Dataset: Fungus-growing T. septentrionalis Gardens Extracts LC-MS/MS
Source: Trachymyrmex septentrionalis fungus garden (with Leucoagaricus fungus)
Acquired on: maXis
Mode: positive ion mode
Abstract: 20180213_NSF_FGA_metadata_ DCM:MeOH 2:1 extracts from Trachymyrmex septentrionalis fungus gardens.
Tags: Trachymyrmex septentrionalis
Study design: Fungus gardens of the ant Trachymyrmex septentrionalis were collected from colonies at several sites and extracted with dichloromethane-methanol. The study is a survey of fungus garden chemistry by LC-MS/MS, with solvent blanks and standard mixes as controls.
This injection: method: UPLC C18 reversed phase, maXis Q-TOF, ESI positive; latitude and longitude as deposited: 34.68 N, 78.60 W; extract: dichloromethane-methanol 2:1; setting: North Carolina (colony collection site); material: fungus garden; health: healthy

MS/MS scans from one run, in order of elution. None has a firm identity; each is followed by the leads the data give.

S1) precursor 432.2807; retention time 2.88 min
{"peak_list": [[131.0714, 51, "C6H11O3+"], [133.0876, 999], [177.1128, 240, "C8H17O4+"], [180.1220, 44, "C7H18NO4+"], [192.0870, 50, "C7H14NO5+"], [195.1167, 34], [199.1244, 61], [209.1376, 47, "C9H21O5+"], [210.1091, 44], [214.1281, 55], [224.1098, 73], [242.1278, 40], [245.0982, 55], [245.1342, 44], [252.0593, 63], [252.1603, 59], [265.1678, 38], [285.1018, 50], [298.0774, 35], [326.0496, 50], [342.1862, 47], [345.1334, 39], [373.9572, 48], [397.1533, 76], [413.2444, 41], [415.2506, 150], [416.2675, 42]]}
Call: Tentative composition C18H42NO10+. The call may need more than this one scan. Estimated probability 0.53.

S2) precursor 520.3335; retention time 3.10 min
{"peak_list": [[113.0570, 63], [120.9570, 85], [131.0715, 87, "C6H11O3+"], [133.0858, 999, "C6H13O3+"], [134.0913, 179], [145.0648, 76, "C10H9O+"], [148.9896, 113], [159.0227, 93], [172.0984, 74], [177.1084, 238], [184.8267, 76], [197.0465, 65], [214.9248, 63], [215.1289, 132, "C11H19O4+"], [217.1335, 82], [221.1316, 108, "C17H17+"], [231.1161, 92, "C18H15+"], [232.9414, 93], [248.1562, 124, "C19H20+•"], [251.1088, 69, "C17H15O2+"], [265.1580, 70, "C19H21O+"], [267.1055, 198], [274.1557, 82], [277.2101, 70], [287.1310, 87], [314.1659, 74], [315.0610, 67], [354.2307, 63], [371.2345, 84], [415.1986, 82], [419.9627, 112], [459.2808, 82, "C20H43O11+"], [488.2097, 112], [503.3014, 227], [518.2859, 78], [520.3335, 63, "C22H50NO12+ (precursor)"]]}
Call: [M+NH4]+ of C22H46O12, probably undecaethylene glycol, OCCOCCOCCOCCOCCOCCOCCOCCOCCOCCOCCO. Class: Organooxygen compounds. Estimated probability 0.80.
Chance of each structure for C22H46O12 [M+NH4]+: 0.80 undecaethylene glycol, OCCOCCOCCOCCOCCOCCOCCOCCOCCOCCOCCO; 0.20 something else

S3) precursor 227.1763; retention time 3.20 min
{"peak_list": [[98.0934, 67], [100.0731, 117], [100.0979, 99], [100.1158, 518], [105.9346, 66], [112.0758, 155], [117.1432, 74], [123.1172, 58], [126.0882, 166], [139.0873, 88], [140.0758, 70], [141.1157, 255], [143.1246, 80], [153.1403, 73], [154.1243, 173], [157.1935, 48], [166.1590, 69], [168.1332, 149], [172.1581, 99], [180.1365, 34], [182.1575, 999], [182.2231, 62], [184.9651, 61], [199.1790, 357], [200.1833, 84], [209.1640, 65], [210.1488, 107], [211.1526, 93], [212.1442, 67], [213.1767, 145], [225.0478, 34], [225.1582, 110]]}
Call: Tentative composition C12H23N2O2+. The call may need more than this one scan. Some main peaks are unassigned, so the spectrum may be mixed.

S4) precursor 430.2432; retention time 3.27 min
{"peak_list": [[115.0386, 35], [123.1174, 38], [159.0661, 232, "C7H11O4+"], [176.0932, 38], [216.1246, 999, "C10H18NO4+"], [217.1272, 108], [242.1384, 51, "C12H20NO4+"], [381.2167, 30], [430.2418, 34, "C21H36NO8+ (precursor)"]]}
Call: [M+H]+ of C21H35NO8, probably COC(=O)CCC(=O)OCCN1C(C)(C)CC(OC(=O)CCC(=O)OC)CC1(C)C. Class: Carboxylic acids and derivatives. Estimated probability 0.76.
Chance of each structure for C21H35NO8 [M+H]+: 0.76 COC(=O)CCC(=O)OCCN1C(C)(C)CC(OC(=O)CCC(=O)OC)CC1(C)C; 0.24 something else

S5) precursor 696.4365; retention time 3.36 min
{"peak_list": [[127.0932, 71], [131.0685, 78], [133.0862, 999, "C6H13O3+"], [134.0894, 100], [157.0818, 58], [167.1539, 84], [175.0911, 65], [177.1125, 619, "C8H17O4+"], [180.1145, 104, "C11H16O2+•"], [217.0876, 92, "C13H13O3+"], [219.1206, 182], [221.1425, 250, "C13H19NO2+•"], [222.1321, 74, "C9H20NO5+"], [237.1359, 86], [249.0380, 65, "C12H9O6+"], [253.1594, 65, "C18H21O+"], [253.1897, 50], [259.1019, 92, "C8H19O9+"], [265.1671, 210, "C15H23NO3+•"], [300.1035, 51], [309.1900, 102, "C14H29O7+"], [312.1945, 50, "C20H26NO2+"], [353.2316, 88, "C20H33O5+"], [360.1374, 79], [441.2735, 72], [460.2961, 57], [541.3376, 62], [562.6714, 63], [568.2478, 52], [603.1937, 81], [622.0455, 79], [626.3740, 74, "C29H56NO13+"], [679.4171, 310, "C30H63O16+"], [680.4250, 277], [682.4106, 55], [696.4430, 310, "C30H66NO16+ (precursor)"]]}
Call: Tentative composition C30H66NO16+. Class: Organooxygen compounds. Estimated probability 0.74.

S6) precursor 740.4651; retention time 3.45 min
{"peak_list": [[133.0865, 999, "C6H13O3+"], [161.1326, 105, "C12H17+"], [175.0938, 62], [177.1113, 361, "C8H17O4+"], [179.1151, 89], [202.0095, 70], [221.1418, 49], [223.1302, 74], [239.1529, 99], [265.1672, 71], [270.1023, 55], [288.1093, 54, "C12H18NO7+"], [288.9221, 82], [300.1529, 58], [309.1880, 55], [345.1608, 49], [353.2143, 95], [395.2671, 60], [416.7165, 97], [431.4889, 100], [431.7326, 76], [459.1607, 98], [503.3065, 65, "C22H47O12+"], [505.8917, 56], [526.8504, 55], [527.2492, 57], [558.6749, 57], [592.9712, 56], [602.0162, 52], [639.9691, 50], [695.9578, 66], [715.9670, 58], [723.4428, 168, "C32H67O17+"], [724.4502, 72], [725.4164, 77], [740.4545, 140]]}
Call: [M+NH4]+ of C32H66O17, probably HO-PEG16-OH, OCCOCCOCCOCCOCCOCCOCCOCCOCCOCCOCCOCCOCCOCCOCCOCCO. Estimated probability 0.85.
Chance of each structure for C32H66O17 [M+NH4]+: 0.85 HO-PEG16-OH, OCCOCCOCCOCCOCCOCCOCCOCCOCCOCCOCCOCCOCCOCCOCCOCCO; 0.15 something else

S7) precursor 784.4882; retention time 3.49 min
{"peak_list": [[132.0850, 39], [133.0869, 999, "C6H13O3+"], [158.0437, 42, "C6H8NO4+"], [161.1107, 77], [175.0936, 115], [175.1183, 67], [177.1116, 311, "C8H17O4+"], [178.1167, 69], [179.1429, 56, "C12H19O+"], [219.1202, 52], [221.1340, 54, "C17H17+"], [229.1541, 65], [246.1093, 47], [270.8728, 43], [398.2480, 46, "C28H32NO+"], [399.2481, 42], [405.9923, 44], [422.0573, 53], [442.1451, 56], [443.2715, 40], [454.6717, 70], [465.1219, 41], [503.3025, 43], [514.1675, 42], [556.9415, 43], [558.5075, 47], [596.3247, 49], [621.9619, 42], [622.0213, 95], [711.3738, 41], [717.2827, 40], [767.4518, 162], [767.5414, 48], [768.4589, 121, "C33H70NO18+"], [769.4614, 128], [784.4958, 126, "C34H74NO18+ (precursor)"]]}
Call: [M+NH4]+ of C34H70O18, probably HO-PEG17-OH, OCCOCCOCCOCCOCCOCCOCCOCCOCCOCCOCCOCCOCCOCCOCCOCCOCCO. Estimated probability 0.85.
Chance of each structure for C34H70O18 [M+NH4]+: 0.85 HO-PEG17-OH, OCCOCCOCCOCCOCCOCCOCCOCCOCCOCCOCCOCCOCCOCCOCCOCCOCCO; 0.15 something else

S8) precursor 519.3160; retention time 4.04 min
{"peak_list": [[102.0677, 118], [124.0771, 59], [130.0468, 48], [131.0631, 59], [133.0862, 999, "C6H13O3+"], [134.0903, 53], [144.0780, 136], [155.0993, 124], [156.1033, 53], [168.1069, 57], [174.0701, 59], [175.0929, 56], [177.1140, 450], [178.1187, 103], [179.1144, 46], [189.7771, 58], [218.0950, 109, "C13H14O3+•"], [221.1346, 210], [222.1398, 55], [240.1118, 51], [254.1430, 63], [265.1646, 51, "C12H25O6+"], [283.1749, 69, "C12H27O7+"], [284.1415, 82], [321.1173, 84, "C13H21O9+"], [394.2167, 50], [435.2139, 47], [437.2356, 63, "C20H37O10+"], [496.5931, 61]]}
Call: Tentative composition C26H47O10+. Estimated probability 0.57.

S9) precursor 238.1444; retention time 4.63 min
{"peak_list": [[109.0644, 73, "C7H9O+"], [109.0817, 31], [119.0855, 48, "C9H11+"], [121.0865, 38], [136.1117, 225, "C9H14N+"], [137.0977, 65], [148.0755, 110, "C9H10NO+"], [178.1224, 999, "C11H16NO+"], [179.1246, 126]]}
Call: C13H20NO3+; most likely C13H19NO3 as [M+H]+. No structure assigned. Estimated probability 0.85.

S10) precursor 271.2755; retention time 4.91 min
{"peak_list": [[95.0883, 86], [97.1000, 44, "C7H13+"], [105.0724, 32], [109.1025, 112, "C8H13+"], [128.0619, 60], [129.0689, 233], [163.0304, 31], [183.1755, 257, "C12H23O+"], [184.1749, 33], [240.2326, 999, "C15H30NO+"], [241.2365, 265], [242.2378, 55], [254.2475, 71, "C16H32NO+"]]}
Call: C16H35N2O+; most likely C16H34N2O as [M+H]+. No structure assigned. Estimated probability 0.81.

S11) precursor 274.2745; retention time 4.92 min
{"peak_list": [[102.0923, 68, "C5H12NO+"], [106.0838, 42], [124.1109, 10, "C8H14N+"], [157.0679, 13], [161.0621, 12], [173.1440, 13], [189.9787, 10], [192.0976, 14], [212.2411, 9], [230.2530, 23], [240.2255, 25], [255.2601, 13], [256.0660, 14], [256.2627, 132, "C16H34NO+"], [257.2632, 46], [268.0799, 11], [274.2744, 999, "C16H36NO2+ (precursor)"]]}
Call: Ion formula C16H36NO2+; adduct and structure open. A better scan would help confirm this. Estimated probability 0.96.
Chance of each structure: 0.23 Palmitic acid, CCCCCCCCCCCCCCCC(=O)O as [M+NH4]+; 0.13 Lauryldiethanolamine, CCCCCCCCCCCCN(CCO)CCO as [M+H]+; 0.04 Methyl pentadecanoate, CCCCCCCCCCCCCCC(=O)OC as [M+NH4]+; 0.60 something else

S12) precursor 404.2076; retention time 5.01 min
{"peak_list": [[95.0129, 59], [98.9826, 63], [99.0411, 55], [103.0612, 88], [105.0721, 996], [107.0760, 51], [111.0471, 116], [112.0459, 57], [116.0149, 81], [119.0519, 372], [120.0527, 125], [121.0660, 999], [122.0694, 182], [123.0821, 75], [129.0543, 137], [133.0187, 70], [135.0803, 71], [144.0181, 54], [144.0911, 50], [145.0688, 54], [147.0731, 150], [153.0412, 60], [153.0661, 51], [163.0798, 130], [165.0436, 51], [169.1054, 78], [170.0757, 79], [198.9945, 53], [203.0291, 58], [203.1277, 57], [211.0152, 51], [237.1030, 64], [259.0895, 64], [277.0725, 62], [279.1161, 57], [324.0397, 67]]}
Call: By mass alone: 121.0660 C8H9O+, 95.0129 C5H3O2+.

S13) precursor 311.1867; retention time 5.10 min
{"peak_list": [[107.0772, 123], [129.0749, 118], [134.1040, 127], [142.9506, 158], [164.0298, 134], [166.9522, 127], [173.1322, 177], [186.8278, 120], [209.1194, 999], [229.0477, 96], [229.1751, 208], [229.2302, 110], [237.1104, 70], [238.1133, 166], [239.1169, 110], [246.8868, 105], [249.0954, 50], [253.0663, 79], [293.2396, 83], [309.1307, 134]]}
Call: Ion formula C17H27O5+; adduct and structure open. A better scan would help confirm this. Some main peaks are unassigned, so the spectrum may be mixed.

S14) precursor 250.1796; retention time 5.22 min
{"peak_list": [[110.0604, 86, "C6H8NO+"], [138.0548, 999, "C7H8NO2+"], [139.0570, 68], [140.0281, 136], [161.0964, 123, "C11H13O+"], [167.9987, 93], [170.1053, 190], [198.8548, 99], [201.0495, 86], [230.9334, 76], [250.1817, 51, "C15H24NO2+ (precursor)"]]}
Call: Tentative composition C15H24NO2+. Estimated probability 0.89.
Chance of each structure for C15H23NO2 [M+H]+: 0.08 Octyl 4-aminobenzoate, CCCCCCCCOC(=O)c1ccc(N)cc1; 0.05 4-(octylamino)benzoic acid, CCCCCCCCNc1ccc(C(=O)O)cc1; 0.04 2-ethylhexyl 4-aminobenzoate, CCCCC(CC)COC(=O)c1ccc(N)cc1; 0.83 something else

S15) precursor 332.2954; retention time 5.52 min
{"peak_list": [[100.0982, 49], [100.1105, 56], [101.1020, 53], [107.0504, 77, "C7H7O+"], [107.0839, 51], [121.0442, 45], [121.0687, 87], [133.0665, 37], [135.0824, 109], [135.1034, 34], [147.0677, 34], [148.0922, 58], [149.0969, 312, "C10H13O+"], [154.1309, 35], [163.1121, 999, "C11H15O+"], [164.1171, 82], [167.9941, 70], [170.0343, 37], [173.1314, 74, "C13H17+"], [176.1219, 42], [177.1276, 128, "C12H17O+"], [191.1467, 38], [194.0748, 42], [195.8897, 45], [205.1570, 38], [212.2092, 42], [225.1307, 52], [233.1903, 762, "C16H25O+"], [234.1951, 153], [235.0501, 38], [235.1983, 35], [268.2660, 41], [269.2671, 51], [273.0766, 36], [305.0635, 41], [332.2926, 96, "C22H38NO+ (precursor)"]]}
Call: Tentative composition C22H38NO+. A better scan would help confirm this. Estimated probability 0.79.

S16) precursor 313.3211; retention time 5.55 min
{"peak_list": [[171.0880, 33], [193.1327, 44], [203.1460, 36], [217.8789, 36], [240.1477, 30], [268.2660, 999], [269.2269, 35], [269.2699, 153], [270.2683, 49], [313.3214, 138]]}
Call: Tentative composition C19H41N2O+. A better scan would help confirm this.
